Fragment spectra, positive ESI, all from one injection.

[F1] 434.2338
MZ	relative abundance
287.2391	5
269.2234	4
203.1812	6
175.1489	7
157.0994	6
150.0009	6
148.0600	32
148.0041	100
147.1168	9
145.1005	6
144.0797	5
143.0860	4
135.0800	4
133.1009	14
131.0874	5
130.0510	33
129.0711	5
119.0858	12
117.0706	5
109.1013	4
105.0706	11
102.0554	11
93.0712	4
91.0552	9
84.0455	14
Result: Tentatively the lipid FA 20:4 amide of taurine (C22H37NO4S, [M+Na]+). This ion alone may not settle the call. Elutes at 7.5 min.
Peaks:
- 91.0552 = C7H7+
- 102.0554 = C4H8NO2+
- 105.0706 = C8H9+
- 109.1013 = C8H13+
- 117.0706 = C9H9+
- 119.0858 = C9H11+
- 133.1009 = C10H13+
- 135.0800 = C9H11O+
- 143.0860 = C11H11+
- 145.1005 = C11H13+
- 147.1168 = C11H15+
- 148.0600 = C5H10NO4+
- 150.0009 = C7H4NOS+
- 175.1489 = C13H19+

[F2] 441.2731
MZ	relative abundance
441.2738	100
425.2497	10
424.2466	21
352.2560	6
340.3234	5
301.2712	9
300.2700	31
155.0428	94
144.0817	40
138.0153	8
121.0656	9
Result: C24H38N2NaO4+; most likely C24H38N2O4 as [M+Na]+. No structure assigned. Elutes at 7.3 min.
Peaks:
- 121.0656 = C8H9O+
- 155.0428 = C4H8N2NaO3+
- 300.2700 = C21H34N+
- 424.2466 = C24H35NNaO4+
- 441.2738 = precursor

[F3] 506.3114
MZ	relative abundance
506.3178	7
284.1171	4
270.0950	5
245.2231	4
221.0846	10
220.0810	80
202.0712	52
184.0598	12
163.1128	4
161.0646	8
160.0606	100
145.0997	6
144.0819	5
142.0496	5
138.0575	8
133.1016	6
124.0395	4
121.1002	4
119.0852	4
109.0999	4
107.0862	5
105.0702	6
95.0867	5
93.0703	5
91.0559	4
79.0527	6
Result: Ion formula probably C28H44NO7+. Elutes at 7.3 min.
Peaks:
- 93.0703 = C7H9+
- 105.0702 = C8H9+
- 107.0862 = C8H11+
- 119.0852 = C9H11+
- 124.0395 = C6H6NO2+
- 133.1016 = C10H13+
- 142.0496 = C6H8NO3+
- 160.0606 = C6H10NO4+
- 163.1128 = C11H15O+
- 184.0598 = C8H10NO4+
- 202.0712 = C8H12NO5+
- 220.0810 = C8H14NO6+
- 506.3178 = precursor

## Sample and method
Instrument: maXis
Study design: Crude synthetic mixtures of N-acyl amides, made with fatty acids of different chain lengths and unsaturation, were analysed by LC-MS/MS. The spectra serve as reference standards for reverse metabolomics searches of public datasets. There is no biological comparison.
This injection: run type: standard; material: synthetic N-acyl amide mixture from C20:4 fatty acid; method: LC-MS/MS positive mode, maXis Q-ToF
Dataset: Synthetic mixtures of acyl amides
Keywords: acyl amides, lipid
